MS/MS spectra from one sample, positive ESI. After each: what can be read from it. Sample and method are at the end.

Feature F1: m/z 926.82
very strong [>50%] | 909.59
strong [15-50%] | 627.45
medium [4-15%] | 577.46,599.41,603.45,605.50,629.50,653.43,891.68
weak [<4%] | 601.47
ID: Ion formula probably C59H108NO6+. Observed at 25.4 min.

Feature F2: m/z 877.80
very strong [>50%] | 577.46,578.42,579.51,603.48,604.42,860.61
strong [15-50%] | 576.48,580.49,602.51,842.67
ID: Ion formula probably C55H106NO6+. What was isolated is the M+1 isotope of that ion. Observed at 24.7 min.

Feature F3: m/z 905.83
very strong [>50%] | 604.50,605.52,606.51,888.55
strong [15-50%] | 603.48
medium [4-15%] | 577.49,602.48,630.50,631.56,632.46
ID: Ion formula probably C57H110NO6+. What was isolated is the M+1 isotope of that ion. Observed at 25.9 min.

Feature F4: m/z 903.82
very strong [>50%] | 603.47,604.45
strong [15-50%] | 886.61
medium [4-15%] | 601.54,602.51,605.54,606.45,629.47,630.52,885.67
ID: Ion formula probably C57H108NO6+. What was isolated is the M+1 isotope of that ion. Observed at 25.8 min.

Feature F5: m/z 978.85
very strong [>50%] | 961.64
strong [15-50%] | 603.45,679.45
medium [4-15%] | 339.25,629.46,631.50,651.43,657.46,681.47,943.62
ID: Ion formula probably C63H112NO6+. Observed at 25.6 min.

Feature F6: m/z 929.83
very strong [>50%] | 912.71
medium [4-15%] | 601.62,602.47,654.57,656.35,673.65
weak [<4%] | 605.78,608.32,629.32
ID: Ion formula probably C58H109N2O6+. Another ion of the same compound would help confirm this. Observed at 25.4 min.

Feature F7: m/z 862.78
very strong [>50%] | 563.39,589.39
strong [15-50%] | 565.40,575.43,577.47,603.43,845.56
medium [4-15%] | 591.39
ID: Ion formula probably C54H104NO6+. This scan alone may not settle the call. Observed at 25.4 min.

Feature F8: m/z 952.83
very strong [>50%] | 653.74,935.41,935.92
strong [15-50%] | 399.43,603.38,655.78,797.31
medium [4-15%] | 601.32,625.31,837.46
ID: Ion formula probably C61H110NO6+. This scan alone may not settle the call. Observed at 25.2 min.

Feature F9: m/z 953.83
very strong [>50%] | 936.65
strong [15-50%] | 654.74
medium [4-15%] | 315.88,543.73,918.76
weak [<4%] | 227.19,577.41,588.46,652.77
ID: Ion formula probably C61H110NO6+. What was isolated is the M+1 isotope of that ion. Observed at 25.3 min.

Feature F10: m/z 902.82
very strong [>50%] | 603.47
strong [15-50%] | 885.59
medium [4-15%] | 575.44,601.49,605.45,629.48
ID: Ion formula probably C57H108NO6+. Observed at 25.8 min.

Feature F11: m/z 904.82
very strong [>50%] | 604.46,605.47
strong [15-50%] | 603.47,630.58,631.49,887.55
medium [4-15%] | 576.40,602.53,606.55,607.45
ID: Ion formula probably C57H108NO6+. What was isolated is the M+2 isotope of that ion. Observed at 25.7 min.

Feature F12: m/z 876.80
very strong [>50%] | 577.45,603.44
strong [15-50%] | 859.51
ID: Ion formula probably C55H106NO6+. This scan alone may not settle the call. Observed at 25.8 min.

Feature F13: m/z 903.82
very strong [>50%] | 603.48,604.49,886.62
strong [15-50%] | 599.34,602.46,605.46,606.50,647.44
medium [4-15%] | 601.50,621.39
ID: Ion formula probably C57H108NO6+. What was isolated is the M+1 isotope of that ion. Observed at 24.7 min.

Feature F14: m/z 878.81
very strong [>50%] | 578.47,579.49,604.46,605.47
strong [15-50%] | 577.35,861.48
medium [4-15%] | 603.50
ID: Ion formula probably C55H106NO6+. What was isolated is the M+2 isotope of that ion. Observed at 25.6 min.

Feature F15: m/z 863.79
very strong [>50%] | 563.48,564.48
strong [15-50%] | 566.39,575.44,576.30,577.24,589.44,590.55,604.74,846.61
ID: Ion formula probably C54H104NO6+. What was isolated is the M+1 isotope of that ion. Observed at 25.5 min.

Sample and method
Sample origin: Mus musculus
Mass spectrometer: LTQ-FT Thermo Scientific
Treatment: fed normal chow diet
Genotype: wild type
Material: hepatocyte lipid droplets
Method: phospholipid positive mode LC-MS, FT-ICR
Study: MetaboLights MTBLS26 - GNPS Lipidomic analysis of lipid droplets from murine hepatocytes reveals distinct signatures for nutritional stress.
